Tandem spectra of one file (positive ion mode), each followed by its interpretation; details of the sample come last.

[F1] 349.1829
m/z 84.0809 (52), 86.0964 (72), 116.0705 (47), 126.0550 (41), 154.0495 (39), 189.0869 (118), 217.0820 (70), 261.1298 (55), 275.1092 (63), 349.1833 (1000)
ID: Small ions: 126.0550 C6H8NO2+, 116.0705 C5H10NO2+, 86.0964 C5H12N+, 84.0809 C5H10N+. Often a marker: 86.0964 (leucine or isoleucine immonium), 84.0809 (lysine or pipecolate immonium); isomers are possible. No formula scored well. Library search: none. RT 0.9 min.

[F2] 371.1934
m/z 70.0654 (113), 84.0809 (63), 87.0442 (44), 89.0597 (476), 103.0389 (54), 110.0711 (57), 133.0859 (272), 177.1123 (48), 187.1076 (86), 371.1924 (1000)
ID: Small ions: 110.0711 C5H8N3+, 103.0389 C4H7O3+, 89.0597 C4H9O2+, 87.0442 C4H7O2+, 84.0809 C5H10N+, 70.0654 C4H8N+. Often a marker: 89.0597 (polyethylene glycol unit), 70.0654 (proline immonium); isomers are possible. Formula candidates: C16H27N4O6+ 0.10. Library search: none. RT 1.0 min.

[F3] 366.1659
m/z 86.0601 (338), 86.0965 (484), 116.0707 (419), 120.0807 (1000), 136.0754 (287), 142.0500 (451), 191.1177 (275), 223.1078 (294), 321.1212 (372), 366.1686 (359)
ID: Likely formula C17H23N3O6 ([M+H]+, ion C17H24N3O6+). RT 1.0 min.
Chance of each structure for C17H23N3O6 [M+H]+: 0.19 Ala-Phe-Glu, CC(N)C(=O)NC(Cc1ccccc1)C(=O)NC(CCC(=O)O)C(=O)O; 0.10 Phe-Ala-Glu, CC(NC(=O)C(N)Cc1ccccc1)C(=O)NC(CCC(=O)O)C(=O)O; 0.71 none of these
Assigned peaks: 86.0601: C4H8NO+; 86.0965: C5H12N+; 116.0707: C5H10NO2+; 120.0807: C8H10N+; 136.0754: C8H10NO+; 142.0500: C6H8NO3+; 191.1177: C11H15N2O+ (loss of C6H9NO5); 223.1078: C11H15N2O3+ (loss of C6H9NO3); 321.1212: C16H19NO6+•; 366.1686: C17H24N3O6+ (precursor)

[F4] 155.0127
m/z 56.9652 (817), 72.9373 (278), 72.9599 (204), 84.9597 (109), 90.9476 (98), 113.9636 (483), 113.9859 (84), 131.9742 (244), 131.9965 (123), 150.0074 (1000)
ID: Likely calcium adduct ion: CaC4H7N2O2+. RT 1.0 min.

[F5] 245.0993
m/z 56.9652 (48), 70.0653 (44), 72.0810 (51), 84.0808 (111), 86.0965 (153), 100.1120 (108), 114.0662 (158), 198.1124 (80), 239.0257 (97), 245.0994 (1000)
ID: Small ions: 86.0965 C5H12N+, 84.0808 C5H10N+, 72.0810 C4H10N+, 70.0653 C4H8N+. Often a marker: 86.0965 (leucine or isoleucine immonium), 84.0808 (lysine or pipecolate immonium), 70.0653 (proline immonium); isomers are possible. No formula scored well. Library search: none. RT 0.9 min.

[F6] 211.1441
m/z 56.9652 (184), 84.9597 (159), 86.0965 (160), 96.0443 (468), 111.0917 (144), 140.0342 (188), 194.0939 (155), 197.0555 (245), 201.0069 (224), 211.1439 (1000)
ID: Likely formula C11H15NO2 ([M+NH4]+, ion C11H19N2O2+). RT 0.9 min.
Assigned peaks: 86.0965: C5H12N+ (loss of C6H7NO2); 96.0443: C5H6NO+ (loss of C6H13NO); 111.0917: C6H11N2+ (loss of C5H8O2); 211.1439: C11H19N2O2+ (precursor)

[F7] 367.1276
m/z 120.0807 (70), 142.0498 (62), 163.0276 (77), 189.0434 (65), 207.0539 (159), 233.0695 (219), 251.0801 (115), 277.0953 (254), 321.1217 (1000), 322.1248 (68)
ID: Losses from the precursor: CH2O2 to 321.1217. Small ions: 142.0498 C6H8NO3+, 120.0807 C8H10N+. Formula candidates: C12H23N4O7S+ 0.43. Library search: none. RT 1.1 min.

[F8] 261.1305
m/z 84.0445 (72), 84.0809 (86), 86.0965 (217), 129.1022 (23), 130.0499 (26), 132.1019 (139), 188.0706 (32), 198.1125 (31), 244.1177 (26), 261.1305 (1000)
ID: Small ions: 132.1019 C6H14NO2+, 129.1022 C6H13N2O+, 86.0965 C5H12N+, 84.0809 C5H10N+, 84.0445 C4H6NO+. Often a marker: 86.0965 (leucine or isoleucine immonium), 84.0809 (lysine or pipecolate immonium), 84.0445 (glutamate or glutamine fragment); isomers are possible. No formula scored well. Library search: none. RT 1.0 min.

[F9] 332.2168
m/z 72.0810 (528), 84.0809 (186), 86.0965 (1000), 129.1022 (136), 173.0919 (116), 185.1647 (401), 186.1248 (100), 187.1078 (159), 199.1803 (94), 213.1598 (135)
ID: Likely formula C15H29N3O5 ([M+H]+, ion C15H30N3O5+). Class: Polypeptides. RT 0.9 min.
Chance of each structure for C15H29N3O5 [M+H]+: 0.09 Ile-Ile-Ser, CCC(C)C(N)C(=O)NC(C(=O)NC(CO)C(=O)O)C(C)CC; 0.08 Ile-Leu-Ser, CCC(C)C(N)C(=O)NC(CC(C)C)C(=O)NC(CO)C(=O)O; 0.07 Leu-Ile-Ser, CCC(C)C(NC(=O)C(N)CC(C)C)C(=O)NC(CO)C(=O)O; 0.05 Leu-Leu-Ser, CC(C)CC(N)C(=O)NC(CC(C)C)C(=O)NC(CO)C(=O)O; 0.71 none of these
Assigned peaks: 72.0810: C4H10N+; 84.0809: C5H10N+; 86.0965: C5H12N+; 129.1022: C6H13N2O+; 173.0919: C7H13N2O3+ (loss of C8H17NO2); 185.1647: C10H21N2O+ (loss of C5H9NO4); 187.1078: C8H15N2O3+ (loss of C7H15NO2); 199.1803: C11H23N2O+ (loss of C4H7NO4); 213.1598: C11H21N2O2+ (loss of C4H9NO3)

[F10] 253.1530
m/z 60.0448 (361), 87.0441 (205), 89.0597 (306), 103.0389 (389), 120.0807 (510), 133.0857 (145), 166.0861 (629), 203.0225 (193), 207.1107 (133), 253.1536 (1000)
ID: Likely formula C11H22N2O3 ([M+Na]+, ion C11H22N2NaO3+). Class: Carboxylic acids and derivatives. RT 1.0 min.
Assigned peaks: 60.0448: C2H6NO+ (loss of C9H16NNaO2); 87.0441: C4H7O2+ (loss of C7H15N2NaO); 103.0389: C4H7O3+ (loss of C7H15N2Na); 120.0807: C8H10N+ (loss of C3H12NNaO3); 166.0861: C9H12NO2+ (loss of C2H10NNaO); 207.1107: C9H16N2NaO2+ (loss of C2H6O); 253.1536: C11H22N2NaO3+ (precursor)

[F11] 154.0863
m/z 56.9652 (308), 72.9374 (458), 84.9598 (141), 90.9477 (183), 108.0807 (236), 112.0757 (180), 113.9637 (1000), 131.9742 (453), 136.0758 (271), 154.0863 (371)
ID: Ion formula C8H12NO2+; adduct and structure open. This scan alone may not settle the call. Some main peaks are unassigned, so the spectrum may be mixed. RT 1.0 min.

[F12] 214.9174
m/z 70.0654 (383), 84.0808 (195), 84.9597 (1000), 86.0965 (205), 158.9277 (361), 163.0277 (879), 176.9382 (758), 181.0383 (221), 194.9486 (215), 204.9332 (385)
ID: No formula scored well. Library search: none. RT 1.0 min.

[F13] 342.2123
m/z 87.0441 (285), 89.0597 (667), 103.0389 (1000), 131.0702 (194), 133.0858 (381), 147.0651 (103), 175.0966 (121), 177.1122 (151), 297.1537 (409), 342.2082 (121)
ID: Tentatively CCOC(=O)COCCOCCOCCOCCOCCO or a related isomer (C14H28O8, [M+NH4]+). RT 1.1 min.
Chance of each structure for C14H28O8 [M+NH4]+: 0.42 CCOC(=O)COCCOCCOCCOCCOCCO; 0.58 none of these
Assigned peaks: 87.0441: C4H7O2+; 89.0597: C4H9O2+; 103.0389: C4H7O3+; 131.0702: C6H11O3+; 147.0651: C6H11O4+ (loss of C8H21NO4); 175.0966: C8H15O4+ (loss of C6H17NO4); 177.1122: C8H17O4+ (loss of C6H15NO4); 297.1537: C12H25O8+ (loss of C2H7N); 342.2082: C14H32NO8+ (precursor)

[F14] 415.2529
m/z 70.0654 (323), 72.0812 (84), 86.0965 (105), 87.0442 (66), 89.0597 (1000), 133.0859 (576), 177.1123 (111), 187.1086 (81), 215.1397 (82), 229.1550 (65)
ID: Small ions: 89.0597 C4H9O2+, 87.0442 C4H7O2+, 86.0965 C5H12N+, 72.0812 C4H10N+, 70.0654 C4H8N+. Often a marker: 89.0597 (polyethylene glycol unit), 70.0654 (proline immonium); isomers are possible. No formula scored well. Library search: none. RT 0.9 min.

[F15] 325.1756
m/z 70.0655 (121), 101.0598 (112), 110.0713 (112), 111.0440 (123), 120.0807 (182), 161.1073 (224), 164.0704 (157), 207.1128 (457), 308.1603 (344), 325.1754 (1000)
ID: Tentative composition C16H25N2O5+. RT 1.0 min.
Assigned peaks: 70.0655: C4H8N+; 101.0598: C5H9O2+; 111.0440: C6H7O2+; 120.0807: C8H10N+; 161.1073: C10H13N2+ (loss of C6H12O5); 164.0704: C9H10NO2+ (loss of C7H15NO3); 207.1128: C11H15N2O2+ (loss of C5H10O3); 325.1754: C16H25N2O5+ (precursor)

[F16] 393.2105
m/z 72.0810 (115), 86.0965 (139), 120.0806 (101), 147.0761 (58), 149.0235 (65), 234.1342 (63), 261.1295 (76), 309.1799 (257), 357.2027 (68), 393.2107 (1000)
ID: Tentative composition C17H30N4NaO5+. This spectrum alone may not be enough to confirm it. RT 0.9 min.
Assigned peaks: 72.0810: C4H10N+; 86.0965: C5H12N+; 120.0806: C8H10N+; 147.0761: C5H11N2O3+; 149.0235: C8H5O3+; 234.1342: C10H20NO5+ (loss of C7H10N3Na); 393.2107: C17H30N4NaO5+ (precursor)

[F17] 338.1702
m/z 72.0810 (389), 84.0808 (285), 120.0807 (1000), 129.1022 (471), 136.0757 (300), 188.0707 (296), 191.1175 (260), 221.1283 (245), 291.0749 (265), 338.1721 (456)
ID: Likely formula C16H23N3O5 ([M+H]+, ion C16H24N3O5+). RT 0.9 min.
Assigned peaks: 72.0810: C4H10N+; 84.0808: C5H10N+; 120.0807: C8H10N+; 129.1022: C6H13N2O+; 136.0757: C8H10NO+; 188.0707: C11H10NO2+ (loss of C5H14N2O3); 191.1175: C11H15N2O+ (loss of C5H9NO4); 221.1283: C12H17N2O2+ (loss of C4H7NO3); 338.1721: C16H24N3O5+ (precursor)

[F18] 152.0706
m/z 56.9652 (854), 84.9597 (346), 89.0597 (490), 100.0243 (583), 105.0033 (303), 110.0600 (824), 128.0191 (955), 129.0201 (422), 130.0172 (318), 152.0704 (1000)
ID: Likely formula C8H9NO2 ([M+H]+, ion C8H10NO2+). Some main peaks are unassigned, so the spectrum may be mixed. RT 1.1 min.

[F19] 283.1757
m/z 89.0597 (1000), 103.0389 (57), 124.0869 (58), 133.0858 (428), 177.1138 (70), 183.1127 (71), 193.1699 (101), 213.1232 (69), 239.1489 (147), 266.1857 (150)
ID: Tentatively Hexaethylene glycol, OCCOCCOCCOCCOCCOCCO (C12H26O7, [M+H]+). RT 1.0 min.
Chance of each structure for C12H26O7 [M+H]+: 0.58 Hexaethylene glycol, OCCOCCOCCOCCOCCOCCO; 0.42 none of these
Assigned peaks: 89.0597: C4H9O2+ (loss of C8H18O5); 103.0389: C4H7O3+ (loss of C8H20O4); 239.1489: C10H23O6+ (loss of C2H4O)

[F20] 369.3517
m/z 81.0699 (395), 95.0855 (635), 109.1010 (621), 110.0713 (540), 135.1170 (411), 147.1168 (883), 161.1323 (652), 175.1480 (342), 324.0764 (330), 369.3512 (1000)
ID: Small ions: 161.1323 C12H17+, 147.1168 C11H15+, 135.1170 C10H15+, 109.1010 C8H13+, 95.0855 C7H11+, 81.0699 C6H9+. No formula scored well. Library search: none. RT 0.9 min.

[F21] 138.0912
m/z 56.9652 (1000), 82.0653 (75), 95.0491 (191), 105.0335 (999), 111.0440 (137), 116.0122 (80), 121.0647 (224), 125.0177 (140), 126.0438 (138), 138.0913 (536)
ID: Ion formula C8H12NO+; adduct and structure open. Some main peaks are unassigned, so the spectrum may be mixed. RT 1.1 min.

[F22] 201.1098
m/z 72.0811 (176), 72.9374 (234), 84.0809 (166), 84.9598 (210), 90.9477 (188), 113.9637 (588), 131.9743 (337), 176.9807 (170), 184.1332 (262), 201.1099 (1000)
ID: Small ions: 84.0809 C5H10N+, 72.0811 C4H10N+. Often a marker: 84.0809 (lysine or pipecolate immonium); isomers are possible. No formula scored well. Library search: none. RT 1.0 min.

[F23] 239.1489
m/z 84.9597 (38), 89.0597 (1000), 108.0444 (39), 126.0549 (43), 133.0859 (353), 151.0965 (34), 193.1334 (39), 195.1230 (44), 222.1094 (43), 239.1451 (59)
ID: [M+H]+ of C10H22O6; probably pentaethylene glycol, OCCOCCOCCOCCOCCO or a near isomer. Class: Organooxygen compounds. RT 1.0 min.
Chance of each structure for C10H22O6 [M+H]+: 0.43 pentaethylene glycol, OCCOCCOCCOCCOCCO; 0.57 none of these
Assigned peaks: 89.0597: C4H9O2+ (loss of C6H14O4); 195.1230: C8H19O5+ (loss of C2H4O)

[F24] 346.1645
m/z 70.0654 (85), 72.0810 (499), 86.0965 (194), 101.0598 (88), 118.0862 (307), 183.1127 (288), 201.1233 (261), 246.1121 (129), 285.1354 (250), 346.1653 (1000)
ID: Small ions: 118.0862 C5H12NO2+, 101.0598 C5H9O2+, 86.0965 C5H12N+, 72.0810 C4H10N+, 70.0654 C4H8N+. Often a marker: 86.0965 (leucine or isoleucine immonium), 70.0654 (proline immonium); isomers are possible. No formula scored well. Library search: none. RT 1.0 min.

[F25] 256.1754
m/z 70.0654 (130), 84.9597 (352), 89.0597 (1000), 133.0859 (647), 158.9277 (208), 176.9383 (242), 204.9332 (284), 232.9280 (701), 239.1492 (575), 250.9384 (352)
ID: Tentatively pentaethylene glycol, OCCOCCOCCOCCOCCO (C10H22O6, [M+NH4]+). RT 1.0 min.
Chance of each structure for C10H22O6 [M+NH4]+: 0.58 pentaethylene glycol, OCCOCCOCCOCCOCCO; 0.42 none of these
Assigned peaks: 89.0597: C4H9O2+ (loss of C6H17NO4); 239.1492: C10H23O6+ (loss of NH3)

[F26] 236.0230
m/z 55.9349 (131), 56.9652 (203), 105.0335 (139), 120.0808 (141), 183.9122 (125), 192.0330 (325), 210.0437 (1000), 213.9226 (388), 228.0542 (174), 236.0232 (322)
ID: Losses from the precursor: CO2 to 192.0330. No formula scored well. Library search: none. RT 1.0 min.

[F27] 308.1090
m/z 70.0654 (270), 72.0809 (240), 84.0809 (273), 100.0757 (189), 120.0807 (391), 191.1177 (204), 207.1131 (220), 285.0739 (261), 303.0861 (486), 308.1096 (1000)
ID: Small ions: 120.0807 C8H10N+, 100.0757 C5H10NO+, 84.0809 C5H10N+, 72.0809 C4H10N+, 70.0654 C4H8N+. Often a marker: 120.0807 (phenylalanine immonium), 84.0809 (lysine or pipecolate immonium), 70.0654 (proline immonium); isomers are possible. No formula scored well. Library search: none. RT 1.0 min.

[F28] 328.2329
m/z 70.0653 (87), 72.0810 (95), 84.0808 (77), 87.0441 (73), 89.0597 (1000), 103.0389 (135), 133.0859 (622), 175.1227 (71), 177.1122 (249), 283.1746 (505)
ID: Likely formula C14H30O7 ([M+NH4]+, ion C14H34NO7+). RT 1.0 min.
Chance of each structure for C14H30O7 [M+NH4]+: 0.38 CCOCCOCCOCCOCCOCCOCCO; 0.04 CCC(O)COCCOCCOCCOCCOCCO; 0.58 none of these
Assigned peaks: 87.0441: C4H7O2+; 89.0597: C4H9O2+; 103.0389: C4H7O3+; 177.1122: C8H17O4+ (loss of C6H17NO3); 283.1746: C12H27O7+ (loss of C2H7N)

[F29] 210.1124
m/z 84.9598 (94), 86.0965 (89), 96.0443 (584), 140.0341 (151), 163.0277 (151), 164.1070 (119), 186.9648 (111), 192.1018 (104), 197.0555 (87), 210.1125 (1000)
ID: Likely formula C11H15NO3 ([M+H]+, ion C11H16NO3+). RT 0.9 min.
Assigned peaks: 86.0965: C5H12N+ (loss of C6H4O3); 96.0443: C5H6NO+ (loss of C6H10O2); 140.0341: C6H6NO3+ (loss of C5H10); 164.1070: C10H14NO+ (loss of CH2O2); 192.1018: C11H14NO2+ (loss of H2O); 210.1125: C11H16NO3+ (precursor)

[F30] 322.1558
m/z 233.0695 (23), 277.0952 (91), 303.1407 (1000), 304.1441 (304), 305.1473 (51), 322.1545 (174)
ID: Tentative composition C16H24N3O2S+. This scan alone may not settle the call. RT 0.9 min.
Chance of each structure for C16H23N3O2S [M+H]+: 0.24 CCCCOCC(O)CCc1n[nH]c(=S)n1-c1ccccc1; 0.76 none of these
Assigned peaks: 303.1407: C16H21N3OS+•; 322.1545: C16H24N3O2S+ (precursor)

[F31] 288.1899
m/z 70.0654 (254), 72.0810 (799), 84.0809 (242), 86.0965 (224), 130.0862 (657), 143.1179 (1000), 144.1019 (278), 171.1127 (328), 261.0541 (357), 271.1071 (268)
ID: Tentative composition C13H26N3O4+. This scan alone may not settle the call. RT 1.0 min.
Chance of each structure for C13H25N3O4 [M+H]+: 0.10 Gly-Val-Ile, CCC(C)C(NC(=O)C(NC(=O)CN)C(C)C)C(=O)O; 0.05 Gly-Val-Leu, CC(C)CC(NC(=O)C(NC(=O)CN)C(C)C)C(=O)O; 0.05 Gly-Ile-Val, CCC(C)C(NC(=O)CN)C(=O)NC(C(=O)O)C(C)C; 0.80 none of these
Assigned peaks: 70.0654: C4H8N+; 72.0810: C4H10N+; 84.0809: C5H10N+; 86.0965: C5H12N+; 130.0862: C6H12NO2+ (loss of C7H14N2O2); 143.1179: C7H15N2O+ (loss of C6H11NO3); 144.1019: C7H14NO2+ (loss of C6H12N2O2); 171.1127: C8H15N2O2+ (loss of C5H11NO2)

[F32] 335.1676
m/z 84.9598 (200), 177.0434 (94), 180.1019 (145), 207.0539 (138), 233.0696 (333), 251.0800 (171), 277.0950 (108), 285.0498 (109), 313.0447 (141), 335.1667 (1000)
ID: No formula scored well. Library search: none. RT 1.0 min.

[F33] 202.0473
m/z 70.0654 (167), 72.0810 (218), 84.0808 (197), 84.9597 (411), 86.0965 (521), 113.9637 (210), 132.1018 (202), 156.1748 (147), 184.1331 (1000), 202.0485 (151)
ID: Tentative composition C9H9NNaO3+. Some main peaks are unassigned, so the spectrum may be mixed. RT 1.0 min.

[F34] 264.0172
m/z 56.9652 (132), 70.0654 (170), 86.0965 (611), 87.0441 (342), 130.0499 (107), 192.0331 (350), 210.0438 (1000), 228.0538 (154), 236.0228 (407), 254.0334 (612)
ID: Losses from the precursor: CO to 236.0228. Small ions: 130.0499 C5H8NO3+, 87.0441 C4H7O2+, 70.0654 C4H8N+. Often a marker: 70.0654 (proline immonium); isomers are possible. No formula scored well. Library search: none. RT 1.1 min.

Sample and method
Source: Homo sapiens
MS platform: Q Exactive
Study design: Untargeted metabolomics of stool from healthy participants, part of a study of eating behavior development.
Method: C18 RP-UHPLC, Q Exactive, positive mode
Clinical group: healthy
Extract: ethanol-water (9:1)
Material: stool
Study: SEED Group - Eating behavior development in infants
